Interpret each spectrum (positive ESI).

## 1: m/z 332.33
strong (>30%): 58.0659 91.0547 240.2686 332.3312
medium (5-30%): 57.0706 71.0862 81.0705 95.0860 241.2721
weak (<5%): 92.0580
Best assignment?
Low-mass fragments fit 95.0860 C7H11+, 91.0547 C7H7+, 81.0705 C6H9+, 71.0862 C5H11+, 58.0659 C3H8N+, 57.0706 C4H9+. Retention 6.0 min.

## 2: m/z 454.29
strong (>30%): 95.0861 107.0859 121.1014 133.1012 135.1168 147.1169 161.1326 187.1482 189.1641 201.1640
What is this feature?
Low-mass fragments fit 161.1326 C12H17+, 107.0859 C8H11+, 95.0861 C7H11+. Retention 6.0 min.

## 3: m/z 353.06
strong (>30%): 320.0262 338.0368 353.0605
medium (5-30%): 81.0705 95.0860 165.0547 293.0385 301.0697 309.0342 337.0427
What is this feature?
Low-mass fragments fit 95.0860 C7H11+, 81.0705 C6H9+. Retention 6.1 min.

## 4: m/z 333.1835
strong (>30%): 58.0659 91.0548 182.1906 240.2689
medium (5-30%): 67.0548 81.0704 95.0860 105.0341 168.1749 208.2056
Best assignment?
Low-mass fragments fit 168.1749 C11H22N+, 95.0860 C7H11+, 91.0548 C7H7+, 81.0704 C6H9+, 67.0548 C5H7+, 58.0659 C3H8N+. Retention 6.1 min.

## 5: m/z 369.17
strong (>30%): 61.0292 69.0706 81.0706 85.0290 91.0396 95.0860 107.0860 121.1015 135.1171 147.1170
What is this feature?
Low-mass fragments fit 107.0860 C8H11+, 95.0860 C7H11+, 91.0396 C3H7O3+, 85.0290 C4H5O2+, 81.0706 C6H9+, 69.0706 C5H9+, 61.0292 C2H5O2+. Retention 6.2 min.

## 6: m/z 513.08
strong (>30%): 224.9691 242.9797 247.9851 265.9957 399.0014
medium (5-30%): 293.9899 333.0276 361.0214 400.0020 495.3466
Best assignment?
Unknown. Retention 6.3 min.

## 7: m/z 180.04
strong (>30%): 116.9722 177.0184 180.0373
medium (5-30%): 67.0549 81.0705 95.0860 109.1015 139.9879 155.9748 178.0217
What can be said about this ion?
Not annotated. Retention 6.3 min.

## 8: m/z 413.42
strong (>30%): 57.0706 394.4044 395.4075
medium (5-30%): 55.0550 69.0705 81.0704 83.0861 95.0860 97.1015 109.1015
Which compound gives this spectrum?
Tentative composition C26H54NO2+. What was isolated is the M+1 isotope of that ion. Retention 6.3 min.

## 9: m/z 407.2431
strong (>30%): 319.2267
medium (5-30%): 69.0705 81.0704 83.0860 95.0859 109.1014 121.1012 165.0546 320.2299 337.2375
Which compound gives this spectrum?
Low-mass fragments fit 109.1014 C8H13+, 95.0859 C7H11+, 83.0860 C6H11+, 81.0704 C6H9+, 69.0705 C5H9+. Retention 6.4 min.

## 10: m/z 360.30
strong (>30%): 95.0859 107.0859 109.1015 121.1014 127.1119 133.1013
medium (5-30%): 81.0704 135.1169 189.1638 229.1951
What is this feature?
Low-mass fragments fit 127.1119 C8H15O+, 109.1015 C8H13+, 107.0859 C8H11+, 95.0859 C7H11+, 81.0704 C6H9+. Retention 6.6 min.

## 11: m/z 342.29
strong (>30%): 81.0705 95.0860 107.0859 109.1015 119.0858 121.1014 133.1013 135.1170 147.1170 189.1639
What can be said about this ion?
Low-mass fragments fit 119.0858 C9H11+, 109.1015 C8H13+, 107.0859 C8H11+, 95.0860 C7H11+, 81.0705 C6H9+. Retention 6.6 min.

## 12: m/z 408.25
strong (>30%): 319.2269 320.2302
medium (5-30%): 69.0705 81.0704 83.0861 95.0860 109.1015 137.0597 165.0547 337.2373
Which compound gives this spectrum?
Low-mass fragments fit 109.1015 C8H13+, 95.0860 C7H11+, 83.0861 C6H11+, 81.0704 C6H9+, 69.0705 C5H9+. Retention 6.6 min.

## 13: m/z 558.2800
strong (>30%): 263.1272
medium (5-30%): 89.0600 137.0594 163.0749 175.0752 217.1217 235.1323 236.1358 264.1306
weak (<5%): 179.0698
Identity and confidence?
Tentative composition C31H41O9+. What was isolated is the M+1 isotope of that ion. Retention 6.6 min.

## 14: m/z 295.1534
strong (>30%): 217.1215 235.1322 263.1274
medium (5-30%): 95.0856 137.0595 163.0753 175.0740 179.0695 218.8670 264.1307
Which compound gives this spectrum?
Low-mass fragments fit 95.0856 C7H11+. Retention 6.6 min.

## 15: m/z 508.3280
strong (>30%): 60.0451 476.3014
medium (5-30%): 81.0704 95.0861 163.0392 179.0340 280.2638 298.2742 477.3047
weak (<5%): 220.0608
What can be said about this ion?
Low-mass fragments fit 95.0861 C7H11+, 81.0704 C6H9+, 60.0451 C2H6NO+. Retention 6.7 min.

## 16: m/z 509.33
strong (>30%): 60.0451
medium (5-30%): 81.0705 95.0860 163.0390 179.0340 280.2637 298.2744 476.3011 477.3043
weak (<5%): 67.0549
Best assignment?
Low-mass fragments fit 95.0860 C7H11+, 81.0705 C6H9+, 60.0451 C2H6NO+. Retention 6.7 min.

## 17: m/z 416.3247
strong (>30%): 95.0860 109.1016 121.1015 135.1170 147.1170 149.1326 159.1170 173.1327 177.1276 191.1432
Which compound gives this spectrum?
Tentative composition C27H43O3+. What was isolated is the M+1 isotope of that ion. Retention 6.8 min.

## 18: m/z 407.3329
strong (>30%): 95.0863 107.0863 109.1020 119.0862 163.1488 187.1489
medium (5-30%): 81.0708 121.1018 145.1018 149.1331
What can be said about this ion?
Low-mass fragments fit 163.1488 C12H19+, 149.1331 C11H17+, 145.1018 C11H13+, 119.0862 C9H11+, 109.1020 C8H13+, 107.0863 C8H11+, 95.0863 C7H11+. Retention 7.0 min.

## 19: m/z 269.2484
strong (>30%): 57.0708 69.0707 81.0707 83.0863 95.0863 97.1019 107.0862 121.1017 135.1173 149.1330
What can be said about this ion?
Low-mass fragments fit 97.1019 C7H13+, 95.0863 C7H11+, 83.0863 C6H11+, 81.0707 C6H9+. Retention 7.1 min.

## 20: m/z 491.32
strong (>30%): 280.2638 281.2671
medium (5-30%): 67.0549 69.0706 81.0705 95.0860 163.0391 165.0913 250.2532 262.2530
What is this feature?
Low-mass fragments fit 95.0860 C7H11+, 81.0705 C6H9+, 69.0706 C5H9+, 67.0549 C5H7+. Retention 7.1 min.

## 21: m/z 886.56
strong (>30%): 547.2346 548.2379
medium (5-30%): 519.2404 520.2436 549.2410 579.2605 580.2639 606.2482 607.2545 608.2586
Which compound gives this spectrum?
Ion C55H73N4O6+, likely [M+H]+ of C55H72N4O6; structure open. What was isolated is the M+1 isotope of that ion. Retention 7.1 min.

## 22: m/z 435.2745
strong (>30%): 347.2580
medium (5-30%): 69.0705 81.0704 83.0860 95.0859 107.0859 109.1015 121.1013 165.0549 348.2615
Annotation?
Low-mass fragments fit 109.1015 C8H13+, 107.0859 C8H11+, 95.0859 C7H11+, 83.0860 C6H11+, 81.0704 C6H9+, 69.0705 C5H9+. Retention 7.1 min.

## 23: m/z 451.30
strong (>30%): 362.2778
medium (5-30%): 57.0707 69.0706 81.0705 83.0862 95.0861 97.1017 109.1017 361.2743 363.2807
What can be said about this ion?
Low-mass fragments fit 109.1017 C8H13+, 97.1017 C7H13+, 95.0861 C7H11+, 83.0862 C6H11+, 81.0705 C6H9+, 69.0706 C5H9+. Retention 7.3 min.

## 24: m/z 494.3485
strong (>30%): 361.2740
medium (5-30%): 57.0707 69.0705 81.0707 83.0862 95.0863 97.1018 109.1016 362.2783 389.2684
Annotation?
Low-mass fragments fit 109.1016 C8H13+, 97.1018 C7H13+, 95.0863 C7H11+, 83.0862 C6H11+, 81.0707 C6H9+, 69.0705 C5H9+, 57.0707 C4H9+. Retention 7.3 min.

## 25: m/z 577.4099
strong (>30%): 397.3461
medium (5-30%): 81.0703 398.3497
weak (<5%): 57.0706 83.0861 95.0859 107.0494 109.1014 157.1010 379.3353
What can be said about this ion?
Low-mass fragments fit 81.0703 C6H9+. Retention 7.5 min.

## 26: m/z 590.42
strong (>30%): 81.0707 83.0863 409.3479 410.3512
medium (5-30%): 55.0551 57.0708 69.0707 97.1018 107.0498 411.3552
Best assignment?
Low-mass fragments fit 107.0498 C7H7O+, 97.1018 C7H13+, 83.0863 C6H11+, 81.0707 C6H9+. Retention 7.6 min.

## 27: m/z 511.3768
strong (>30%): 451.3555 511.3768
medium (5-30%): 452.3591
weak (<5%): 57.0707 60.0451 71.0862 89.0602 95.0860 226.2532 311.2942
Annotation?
Low-mass fragments fit 60.0451 C2H6NO+. Retention 7.7 min.

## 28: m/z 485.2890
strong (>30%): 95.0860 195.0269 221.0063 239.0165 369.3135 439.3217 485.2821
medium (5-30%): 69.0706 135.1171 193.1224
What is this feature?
Low-mass fragments fit 95.0860 C7H11+, 69.0706 C5H9+. Retention 7.8 min.

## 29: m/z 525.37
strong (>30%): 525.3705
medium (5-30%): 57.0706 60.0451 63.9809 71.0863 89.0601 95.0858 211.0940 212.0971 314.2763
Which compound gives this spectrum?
Low-mass fragments fit 95.0858 C7H11+, 89.0601 C4H9O2+, 71.0863 C5H11+, 60.0451 C2H6NO+, 57.0706 C4H9+. Retention 7.9 min.

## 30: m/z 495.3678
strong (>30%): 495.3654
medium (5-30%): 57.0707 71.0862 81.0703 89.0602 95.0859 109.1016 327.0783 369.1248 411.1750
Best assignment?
Low-mass fragments fit 109.1016 C8H13+, 95.0859 C7H11+, 89.0602 C4H9O2+, 81.0703 C6H9+, 71.0862 C5H11+, 57.0707 C4H9+. Retention 8.3 min.

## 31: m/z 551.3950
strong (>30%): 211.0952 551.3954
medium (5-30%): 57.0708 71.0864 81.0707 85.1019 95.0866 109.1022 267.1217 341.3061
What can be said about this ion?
Low-mass fragments fit 85.1019 C6H13+, 81.0707 C6H9+. Retention 8.3 min.

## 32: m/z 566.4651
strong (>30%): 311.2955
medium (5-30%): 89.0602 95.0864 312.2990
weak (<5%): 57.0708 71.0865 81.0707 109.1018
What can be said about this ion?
Low-mass fragments fit 95.0864 C7H11+, 89.0602 C4H9O2+. Retention 8.4 min.

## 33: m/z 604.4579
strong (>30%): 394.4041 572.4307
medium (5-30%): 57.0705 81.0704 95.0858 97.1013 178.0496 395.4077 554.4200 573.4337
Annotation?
Low-mass fragments fit 97.1013 C7H13+, 95.0858 C7H11+, 81.0704 C6H9+, 57.0705 C4H9+. Retention 8.5 min.

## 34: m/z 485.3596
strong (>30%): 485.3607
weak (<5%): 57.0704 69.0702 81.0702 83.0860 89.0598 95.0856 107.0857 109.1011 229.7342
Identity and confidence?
Low-mass fragments fit 109.1011 C8H13+, 107.0857 C8H11+, 95.0856 C7H11+, 89.0598 C4H9O2+, 83.0860 C6H11+, 81.0702 C6H9+, 69.0702 C5H9+, 57.0704 C4H9+. Retention 8.5 min.

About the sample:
Organism or sample type: Euphorbiaceae
Instrument: Q-Exactive Plus
Preparation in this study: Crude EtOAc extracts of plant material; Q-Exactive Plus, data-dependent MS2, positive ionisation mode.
Study design: A collection of crude ethyl acetate extracts from New Caledonian Euphorbiaceae plant species, profiled by untargeted LC-MS/MS for natural product discovery and molecular networking. Each run is a different plant sample, so there is no designed comparison between conditions.
Run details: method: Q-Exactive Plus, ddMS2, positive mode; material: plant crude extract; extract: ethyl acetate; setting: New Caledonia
Dataset: New Caledonian Euphorbiaceae part1
